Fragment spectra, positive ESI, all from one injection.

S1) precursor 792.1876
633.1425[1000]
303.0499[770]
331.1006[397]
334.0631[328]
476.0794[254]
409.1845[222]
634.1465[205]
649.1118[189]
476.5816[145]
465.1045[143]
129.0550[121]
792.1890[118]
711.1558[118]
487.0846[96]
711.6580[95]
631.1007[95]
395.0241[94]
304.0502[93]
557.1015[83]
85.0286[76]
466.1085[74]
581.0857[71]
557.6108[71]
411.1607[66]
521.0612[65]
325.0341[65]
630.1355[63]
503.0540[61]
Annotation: Fragments with one fitting formula: 129.0550 C6H9O3+, 85.0286 C4H5O2+. It comes off at 3.1 min.

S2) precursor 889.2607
287.0543[1000] = C15H11O6+
449.1085[753] = C21H21O11+
450.1126[210]
288.0595[174]
611.1685[70] = C20H35O21+
409.1855[67] = C21H29O8+
325.1467[61]
509.1651[53] = C24H29O12+
Annotation: Tentatively CC1OC(OCC2OC(Oc3c(-c4ccc(O)cc4)oc4cc(OC5OC(CO)C(O)C(O)C5O)cc(O)c4c3=O)C(OC3OCC(O)C(O)C3O)C(O)C2O)C(O)C(O)C1O or a related isomer (C38H48O24, [M+H]+). Confidence 0.52. It comes off at 3.2 min.

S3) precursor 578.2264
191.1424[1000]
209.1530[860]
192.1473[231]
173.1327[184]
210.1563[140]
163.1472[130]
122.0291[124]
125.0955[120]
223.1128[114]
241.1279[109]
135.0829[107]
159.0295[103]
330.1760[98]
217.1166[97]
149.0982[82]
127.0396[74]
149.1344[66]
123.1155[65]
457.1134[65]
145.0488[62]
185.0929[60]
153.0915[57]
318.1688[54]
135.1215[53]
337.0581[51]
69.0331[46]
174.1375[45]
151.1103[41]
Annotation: Fragments with one fitting formula: 173.1327 C13H17+, 163.1472 C12H19+, 153.0915 C9H13O2+. It comes off at 3.4 min.

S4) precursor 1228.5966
1228.5979[1000]
1210.5861[953] = C56H92NO27+ (loss of H2O)
1211.5897[633] = C56H93NO27+•
1212.5918[274]
754.4367[148] = C39H64NO13+
633.1424[140]
621.1786[139]
1048.5330[85] = C50H82NO22+
610.3899[79]
755.4418[77] = C36H67O16+
616.7894[76]
617.2872[70]
626.2930[69]
592.3837[66]
1213.5935[62]
622.1839[56]
273.2228[54]
1066.5413[54] = C50H84NO23+
1049.5459[48]
430.3302[45] = C27H44NO3+
637.1502[43]
145.0487[42] = C6H9O4+
517.1039[41]
563.1778[40]
163.0612[38]
625.7940[37]
255.2114[36]
461.1456[35]
Annotation: Likely formula C56H93NO28 ([M+H]+, ion C56H94NO28+). Confidence 0.71. It comes off at 3.8 min.

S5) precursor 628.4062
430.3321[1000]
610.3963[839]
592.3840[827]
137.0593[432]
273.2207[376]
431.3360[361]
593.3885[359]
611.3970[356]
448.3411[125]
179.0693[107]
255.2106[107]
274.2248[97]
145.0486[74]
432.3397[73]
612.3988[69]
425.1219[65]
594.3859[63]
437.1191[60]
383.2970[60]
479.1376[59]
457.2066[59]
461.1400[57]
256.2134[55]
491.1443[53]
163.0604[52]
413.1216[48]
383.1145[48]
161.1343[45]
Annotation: Candidate ion formulas, none certain: C33H58NO10+ (score 0.88, explains 74%). The first would be C33H57NO10 as [M+H]+. Assuming C33H58NO10+: fragment formulas: 610.3963 C33H56NO9+, 592.3840 C33H54NO8+, 457.2066 C22H33O10+, 448.3411 C27H46NO4+, 430.3321 C27H44NO3+, 273.2207 C19H29O+, 255.2106 C19H27+, 179.0693 C10H11O3+, 163.0604 C6H11O5+, 145.0486 C6H9O4+, 137.0593 C8H9O2+. Precursor loses H2O to 610.3963, 2 H2O to 592.3840, C6H12O6 to 448.3411. It comes off at 3.8 min.

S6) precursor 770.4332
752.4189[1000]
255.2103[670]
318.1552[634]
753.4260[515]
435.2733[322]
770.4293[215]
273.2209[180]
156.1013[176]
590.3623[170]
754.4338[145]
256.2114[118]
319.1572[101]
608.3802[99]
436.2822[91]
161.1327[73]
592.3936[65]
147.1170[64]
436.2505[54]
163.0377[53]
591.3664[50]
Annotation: Precursor loses H2O to 752.4189. Fragments with one fitting formula: 161.1327 C12H17+, 147.1170 C11H15+. It comes off at 3.9 min.

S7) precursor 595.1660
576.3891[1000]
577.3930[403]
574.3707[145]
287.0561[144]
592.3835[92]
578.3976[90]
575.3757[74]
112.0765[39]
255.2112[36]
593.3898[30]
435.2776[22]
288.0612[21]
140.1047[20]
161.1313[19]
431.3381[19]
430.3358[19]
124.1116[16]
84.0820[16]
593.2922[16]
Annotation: Best ion formula, uncertain: C27H31O15+. Some main peaks are unassigned, so the spectrum may be mixed. It comes off at 4.0 min.

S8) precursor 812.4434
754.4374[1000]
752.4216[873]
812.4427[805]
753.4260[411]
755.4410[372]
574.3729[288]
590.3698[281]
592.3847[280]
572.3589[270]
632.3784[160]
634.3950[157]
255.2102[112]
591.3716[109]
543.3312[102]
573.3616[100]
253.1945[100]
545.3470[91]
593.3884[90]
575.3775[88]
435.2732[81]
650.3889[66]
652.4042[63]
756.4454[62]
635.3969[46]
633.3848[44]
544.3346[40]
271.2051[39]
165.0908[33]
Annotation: Precursor loses C2H4O2 to 752.4216, C6H12O6 to 632.3784. It comes off at 4.0 min.

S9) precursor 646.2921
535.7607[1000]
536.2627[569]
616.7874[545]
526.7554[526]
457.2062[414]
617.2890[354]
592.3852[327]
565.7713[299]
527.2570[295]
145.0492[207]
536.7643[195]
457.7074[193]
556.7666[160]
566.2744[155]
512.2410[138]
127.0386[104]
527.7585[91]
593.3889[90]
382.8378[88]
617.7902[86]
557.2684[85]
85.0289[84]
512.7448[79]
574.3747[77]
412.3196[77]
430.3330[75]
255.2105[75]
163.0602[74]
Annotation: Fragments with one fitting formula: 85.0289 C4H5O2+. It comes off at 4.0 min.

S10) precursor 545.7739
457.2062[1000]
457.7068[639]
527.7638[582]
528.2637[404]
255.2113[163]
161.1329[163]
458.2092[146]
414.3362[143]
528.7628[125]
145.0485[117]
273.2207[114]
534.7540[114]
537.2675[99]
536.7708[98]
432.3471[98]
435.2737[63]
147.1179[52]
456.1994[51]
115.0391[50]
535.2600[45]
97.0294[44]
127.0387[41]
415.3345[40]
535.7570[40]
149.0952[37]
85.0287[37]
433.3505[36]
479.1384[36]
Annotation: Precursor loses H2O to 527.7638. Fragments with one fitting formula: 161.1329 C12H17+. It comes off at 4.1 min.

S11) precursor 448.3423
430.3318[1000] = C27H44NO3+ (loss of H2O)
273.2213[516] = C19H29O+
431.3351[326]
448.3421[196] = C27H46NO4+ (precursor)
161.1312[177]
255.2117[140]
274.2250[83]
432.3401[73]
179.0347[72]
383.2964[67]
412.3216[56] = C27H42NO2+ (loss of 2 H2O)
414.3360[56]
413.3159[44]
156.1010[43] = C8H14NO2+
147.1169[39]
162.1373[37]
121.1009[27]
100.0744[22]
384.2954[21]
275.2261[21]
256.2116[19]
107.0859[18]
165.0910[18]
175.1488[18]
299.0947[18]
159.1142[18]
401.3032[17]
430.2667[15]
Annotation: The ion is C27H46NO4+. This scan alone may not settle the call. Confidence 0.91. It comes off at 4.1 min.

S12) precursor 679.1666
163.0388[1000] = C9H7O3+
620.3783[205]
164.0418[112]
255.2124[80]
621.3826[65]
145.0289[64] = C9H5O2+
135.0441[63] = C8H7O2+
435.2740[54]
273.2216[31]
117.0337[31]
662.3945[26]
206.1177[20]
591.3467[19]
165.0430[18]
499.1230[16]
256.2160[15]
436.2788[14]
622.3859[14]
114.0532[13]
519.3361[13]
193.0883[12]
Annotation: Likely 3,4,5-tricaffeoylquinic acid, O=C(C=Cc1ccc(O)c(O)c1)OC1CC(O)(C(=O)O)CC(OC(=O)C=Cc2ccc(O)c(O)c2)C1OC(=O)C=Cc1ccc(O)c(O)c1 or a close isomer (C34H30O15, [M+H]+). Another ion of the same compound would help confirm this. Confidence 0.86. It comes off at 4.6 min.

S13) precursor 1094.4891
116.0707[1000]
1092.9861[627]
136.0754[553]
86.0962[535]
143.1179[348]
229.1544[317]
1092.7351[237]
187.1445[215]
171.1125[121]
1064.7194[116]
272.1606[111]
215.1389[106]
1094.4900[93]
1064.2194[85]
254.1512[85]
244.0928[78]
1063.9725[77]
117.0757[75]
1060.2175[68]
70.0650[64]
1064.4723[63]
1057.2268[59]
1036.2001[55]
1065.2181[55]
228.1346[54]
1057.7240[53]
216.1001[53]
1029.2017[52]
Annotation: Fragments with one fitting formula: 171.1125 C8H15N2O2+, 143.1179 C7H15N2O+, 136.0754 C8H10NO+, 116.0707 C5H10NO2+, 86.0962 C5H12N+, 70.0650 C4H8N+. It comes off at 5.4 min.

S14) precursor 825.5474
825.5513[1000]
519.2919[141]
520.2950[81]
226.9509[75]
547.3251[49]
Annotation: Best ion formula, uncertain: C45H79NO10P+. What was isolated is the M+1 isotope of that ion. It comes off at 10.5 min.

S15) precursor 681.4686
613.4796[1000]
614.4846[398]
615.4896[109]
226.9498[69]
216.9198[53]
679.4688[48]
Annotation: Candidate ion formulas, none certain: C46H65O2S+ (score 0.10, explains 73%). It comes off at 11.6 min.

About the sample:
Source given for the study: food metagenome
Acquired on: maXis
Run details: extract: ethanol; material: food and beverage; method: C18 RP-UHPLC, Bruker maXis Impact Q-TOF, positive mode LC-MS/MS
Title: Global Foodomics dataset 3500
Tags: food
